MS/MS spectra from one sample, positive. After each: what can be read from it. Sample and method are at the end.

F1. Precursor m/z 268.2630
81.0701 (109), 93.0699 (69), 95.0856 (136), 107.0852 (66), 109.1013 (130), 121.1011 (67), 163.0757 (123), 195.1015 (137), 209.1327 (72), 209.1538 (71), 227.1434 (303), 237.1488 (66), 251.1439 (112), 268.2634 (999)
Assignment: Fragments with one fitting formula: 109.1013 C8H13+, 95.0856 C7H11+, 81.0701 C6H9+. Retention 576 s.

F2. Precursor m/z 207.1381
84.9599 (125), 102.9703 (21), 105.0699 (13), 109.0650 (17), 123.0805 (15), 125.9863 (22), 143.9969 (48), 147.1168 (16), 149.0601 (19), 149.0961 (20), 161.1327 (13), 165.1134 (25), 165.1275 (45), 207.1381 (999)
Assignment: Fragments with one fitting formula: 161.1327 C12H17+, 147.1168 C11H15+, 105.0699 C8H9+. Retention 584 s.

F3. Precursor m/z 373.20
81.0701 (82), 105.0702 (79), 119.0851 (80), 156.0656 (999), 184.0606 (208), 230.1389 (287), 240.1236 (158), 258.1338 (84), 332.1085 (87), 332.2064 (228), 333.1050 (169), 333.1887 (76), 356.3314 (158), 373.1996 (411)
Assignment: Fragments with one fitting formula: 119.0851 C9H11+, 105.0702 C8H9+, 81.0701 C6H9+. Retention 583 s.

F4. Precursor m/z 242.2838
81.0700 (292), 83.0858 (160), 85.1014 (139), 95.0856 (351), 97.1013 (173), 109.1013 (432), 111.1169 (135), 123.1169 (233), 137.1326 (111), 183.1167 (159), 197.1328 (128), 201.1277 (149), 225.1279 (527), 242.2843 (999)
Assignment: Fragments with one fitting formula: 85.1014 C6H13+. Retention 583 s.

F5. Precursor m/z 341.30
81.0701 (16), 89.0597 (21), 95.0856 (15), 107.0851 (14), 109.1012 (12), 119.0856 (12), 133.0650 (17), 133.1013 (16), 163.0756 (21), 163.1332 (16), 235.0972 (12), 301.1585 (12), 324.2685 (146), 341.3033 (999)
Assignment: Fragments with one fitting formula: 133.1013 C10H13+, 119.0856 C9H11+, 109.1012 C8H13+, 107.0851 C8H11+, 95.0856 C7H11+, 89.0597 C4H9O2+, 81.0701 C6H9+. Retention 581 s.

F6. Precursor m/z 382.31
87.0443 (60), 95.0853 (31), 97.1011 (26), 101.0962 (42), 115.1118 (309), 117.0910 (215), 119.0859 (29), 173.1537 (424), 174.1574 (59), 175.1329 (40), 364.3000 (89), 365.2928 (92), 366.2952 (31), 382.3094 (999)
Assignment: Fragments with one fitting formula: 119.0859 C9H11+, 97.1011 C7H13+, 95.0853 C7H11+, 87.0443 C4H7O2+. Retention 576 s.

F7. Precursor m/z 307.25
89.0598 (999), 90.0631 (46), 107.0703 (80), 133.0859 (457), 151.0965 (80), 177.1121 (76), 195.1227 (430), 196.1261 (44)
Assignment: Fragments with one fitting formula: 107.0703 C4H11O3+, 89.0598 C4H9O2+. Commonly read as 89.0598 (polyethylene glycol unit), though other structures fit. Retention 570 s.

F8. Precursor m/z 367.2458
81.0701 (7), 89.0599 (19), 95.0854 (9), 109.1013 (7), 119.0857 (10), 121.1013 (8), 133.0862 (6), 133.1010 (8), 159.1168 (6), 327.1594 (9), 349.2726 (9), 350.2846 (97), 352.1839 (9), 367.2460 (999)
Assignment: Fragments with one fitting formula: 159.1168 C12H15+, 133.1010 C10H13+, 121.1013 C9H13+, 119.0857 C9H11+, 109.1013 C8H13+, 95.0854 C7H11+, 89.0599 C4H9O2+, 81.0701 C6H9+. Commonly read as 89.0599 (polyethylene glycol unit), though other structures fit. Retention 575 s.

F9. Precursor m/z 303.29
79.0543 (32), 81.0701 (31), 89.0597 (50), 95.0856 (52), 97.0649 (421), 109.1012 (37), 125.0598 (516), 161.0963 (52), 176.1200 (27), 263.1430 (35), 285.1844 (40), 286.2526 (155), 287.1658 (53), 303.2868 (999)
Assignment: Fragments with one fitting formula: 95.0856 C7H11+, 89.0597 C4H9O2+, 81.0701 C6H9+, 79.0543 C6H7+. Retention 572 s.

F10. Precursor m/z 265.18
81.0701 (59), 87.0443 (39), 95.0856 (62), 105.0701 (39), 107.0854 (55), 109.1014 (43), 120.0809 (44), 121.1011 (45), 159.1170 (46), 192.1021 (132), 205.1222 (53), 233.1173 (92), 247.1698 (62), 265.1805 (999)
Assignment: Fragments with one fitting formula: 159.1170 C12H15+, 121.1011 C9H13+, 109.1014 C8H13+, 107.0854 C8H11+, 105.0701 C8H9+, 95.0856 C7H11+, 87.0443 C4H7O2+, 81.0701 C6H9+. Retention 565 s.

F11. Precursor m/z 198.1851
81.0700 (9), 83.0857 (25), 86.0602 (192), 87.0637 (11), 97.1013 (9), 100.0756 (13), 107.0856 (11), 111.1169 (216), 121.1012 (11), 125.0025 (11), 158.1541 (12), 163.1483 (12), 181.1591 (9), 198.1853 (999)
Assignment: Fragments with one fitting formula: 111.1169 C8H15+, 86.0602 C4H8NO+, 83.0857 C6H11+. Retention 580 s.

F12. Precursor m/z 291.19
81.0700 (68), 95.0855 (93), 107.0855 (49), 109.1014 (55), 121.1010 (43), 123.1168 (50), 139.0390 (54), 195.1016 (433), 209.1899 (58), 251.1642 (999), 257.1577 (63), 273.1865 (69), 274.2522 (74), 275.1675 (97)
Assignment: Fragments with one fitting formula: 109.1014 C8H13+, 95.0855 C7H11+, 81.0700 C6H9+. Retention 582 s.

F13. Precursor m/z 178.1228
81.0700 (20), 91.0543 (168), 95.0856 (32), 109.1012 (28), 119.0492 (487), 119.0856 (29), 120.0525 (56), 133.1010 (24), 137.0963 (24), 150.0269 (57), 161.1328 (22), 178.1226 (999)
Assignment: Fragments with one fitting formula: 119.0856 C9H11+, 109.1012 C8H13+, 95.0856 C7H11+, 91.0543 C7H7+. Commonly read as 91.0543 (benzyl or tropylium), though other structures fit. Retention 570 s.

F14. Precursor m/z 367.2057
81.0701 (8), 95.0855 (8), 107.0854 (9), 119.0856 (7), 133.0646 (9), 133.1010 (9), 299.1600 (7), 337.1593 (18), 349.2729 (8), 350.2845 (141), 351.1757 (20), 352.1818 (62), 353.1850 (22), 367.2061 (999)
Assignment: Fragments with one fitting formula: 133.1010 C10H13+, 107.0854 C8H11+, 95.0855 C7H11+, 81.0701 C6H9+. Retention 580 s.

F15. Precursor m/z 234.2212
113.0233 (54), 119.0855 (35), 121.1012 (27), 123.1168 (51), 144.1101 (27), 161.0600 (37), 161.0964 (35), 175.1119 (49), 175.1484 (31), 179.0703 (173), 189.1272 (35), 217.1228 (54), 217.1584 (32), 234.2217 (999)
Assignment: Fragments with one fitting formula: 123.1168 C9H15+, 121.1012 C9H13+, 119.0855 C9H11+. Retention 565 s.

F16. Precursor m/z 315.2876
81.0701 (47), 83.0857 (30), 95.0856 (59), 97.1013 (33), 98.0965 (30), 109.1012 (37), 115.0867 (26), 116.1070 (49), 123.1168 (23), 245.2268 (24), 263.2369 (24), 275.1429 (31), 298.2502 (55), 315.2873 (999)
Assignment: Fragments with one fitting formula: 115.0867 C5H11N2O+, 109.1012 C8H13+, 98.0965 C6H12N+, 97.1013 C7H13+, 95.0856 C7H11+, 83.0857 C6H11+, 81.0701 C6H9+. Retention 569 s.

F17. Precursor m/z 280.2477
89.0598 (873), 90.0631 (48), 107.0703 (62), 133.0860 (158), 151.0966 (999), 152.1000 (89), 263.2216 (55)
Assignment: Fragments with one fitting formula: 107.0703 C4H11O3+. Retention 567 s.

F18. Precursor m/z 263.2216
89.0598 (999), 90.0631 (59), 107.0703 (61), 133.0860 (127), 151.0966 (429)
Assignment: Fragments with one fitting formula: 107.0703 C4H11O3+, 89.0598 C4H9O2+. Commonly read as 89.0598 (polyethylene glycol unit), though other structures fit. Retention 568 s.

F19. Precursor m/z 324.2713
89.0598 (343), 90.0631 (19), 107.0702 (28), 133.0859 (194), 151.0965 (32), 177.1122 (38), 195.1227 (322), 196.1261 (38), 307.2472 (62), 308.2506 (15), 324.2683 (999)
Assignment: Fragments with one fitting formula: 107.0702 C4H11O3+, 89.0598 C4H9O2+. Commonly read as 89.0598 (polyethylene glycol unit), though other structures fit. Retention 570 s.

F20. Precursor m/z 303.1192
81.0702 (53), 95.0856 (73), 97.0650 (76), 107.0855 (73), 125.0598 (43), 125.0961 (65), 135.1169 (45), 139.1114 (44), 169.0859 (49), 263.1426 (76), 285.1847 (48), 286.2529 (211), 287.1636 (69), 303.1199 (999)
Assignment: Fragments with one fitting formula: 135.1169 C10H15+, 107.0855 C8H11+, 95.0856 C7H11+, 81.0702 C6H9+. Retention 564 s.

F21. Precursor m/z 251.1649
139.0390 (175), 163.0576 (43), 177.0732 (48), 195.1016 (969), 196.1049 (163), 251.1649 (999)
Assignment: Not annotated. Retention 583 s.

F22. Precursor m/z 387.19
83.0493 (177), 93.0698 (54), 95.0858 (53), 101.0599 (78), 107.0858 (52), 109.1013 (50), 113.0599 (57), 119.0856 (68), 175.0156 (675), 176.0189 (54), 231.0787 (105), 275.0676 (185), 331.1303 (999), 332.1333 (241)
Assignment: Fragments with one fitting formula: 119.0856 C9H11+, 107.0858 C8H11+, 95.0858 C7H11+, 93.0698 C7H9+. Retention 574 s.

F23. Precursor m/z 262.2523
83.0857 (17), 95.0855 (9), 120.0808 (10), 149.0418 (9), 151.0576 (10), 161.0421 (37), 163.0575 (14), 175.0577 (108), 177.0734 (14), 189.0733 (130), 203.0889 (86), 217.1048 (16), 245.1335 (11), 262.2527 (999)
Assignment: Fragments with one fitting formula: 120.0808 C8H10N+, 95.0855 C7H11+, 83.0857 C6H11+. Retention 585 s.

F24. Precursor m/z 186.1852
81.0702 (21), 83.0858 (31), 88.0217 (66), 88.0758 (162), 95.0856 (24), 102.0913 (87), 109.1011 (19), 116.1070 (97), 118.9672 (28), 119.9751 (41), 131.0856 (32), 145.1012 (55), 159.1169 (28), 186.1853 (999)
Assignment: Fragments with one fitting formula: 88.0758 C4H10NO+, 83.0858 C6H11+. Retention 582 s.

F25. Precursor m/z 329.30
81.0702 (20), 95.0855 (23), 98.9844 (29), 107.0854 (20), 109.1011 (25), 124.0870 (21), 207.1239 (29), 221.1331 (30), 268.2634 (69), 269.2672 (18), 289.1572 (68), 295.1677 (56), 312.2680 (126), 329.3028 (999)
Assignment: Fragments with one fitting formula: 109.1011 C8H13+, 107.0854 C8H11+, 95.0855 C7H11+, 81.0702 C6H9+. Retention 581 s.

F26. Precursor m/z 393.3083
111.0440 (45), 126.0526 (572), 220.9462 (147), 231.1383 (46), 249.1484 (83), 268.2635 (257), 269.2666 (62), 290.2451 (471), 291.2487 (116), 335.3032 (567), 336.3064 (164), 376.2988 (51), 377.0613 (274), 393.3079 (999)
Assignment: Unknown. Retention 575 s.

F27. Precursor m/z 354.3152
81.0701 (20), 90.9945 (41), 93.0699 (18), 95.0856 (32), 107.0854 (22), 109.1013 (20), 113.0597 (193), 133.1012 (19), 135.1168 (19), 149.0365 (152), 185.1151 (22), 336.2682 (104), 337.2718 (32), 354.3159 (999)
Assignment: Fragments with one fitting formula: 135.1168 C10H15+, 133.1012 C10H13+, 109.1013 C8H13+, 107.0854 C8H11+, 95.0856 C7H11+, 93.0699 C7H9+, 81.0701 C6H9+. Retention 581 s.

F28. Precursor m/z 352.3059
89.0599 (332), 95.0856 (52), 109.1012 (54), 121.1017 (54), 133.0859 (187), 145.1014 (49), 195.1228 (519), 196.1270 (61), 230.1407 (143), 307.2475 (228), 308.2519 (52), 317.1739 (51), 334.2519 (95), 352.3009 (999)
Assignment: Fragments with one fitting formula: 145.1014 C11H13+, 121.1017 C9H13+, 109.1012 C8H13+, 95.0856 C7H11+, 89.0599 C4H9O2+. Commonly read as 89.0599 (polyethylene glycol unit), though other structures fit. Retention 569 s.

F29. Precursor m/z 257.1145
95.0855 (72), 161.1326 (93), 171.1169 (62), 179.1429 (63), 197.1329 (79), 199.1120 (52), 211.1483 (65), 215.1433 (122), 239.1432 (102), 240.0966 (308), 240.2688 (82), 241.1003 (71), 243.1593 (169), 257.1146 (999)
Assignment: Fragments with one fitting formula: 171.1169 C13H15+, 161.1326 C12H17+, 95.0855 C7H11+. Retention 577 s.

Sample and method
Source given for the study: environmental samples
MS platform: Q Exactive
Preparation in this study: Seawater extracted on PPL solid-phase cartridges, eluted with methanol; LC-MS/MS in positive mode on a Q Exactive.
Sample: extract: PPL solid-phase extraction; method: positive mode; material: seawater dissolved organic matter
Dataset: Marine DOM Hawaii K-Bay Survey
Keywords: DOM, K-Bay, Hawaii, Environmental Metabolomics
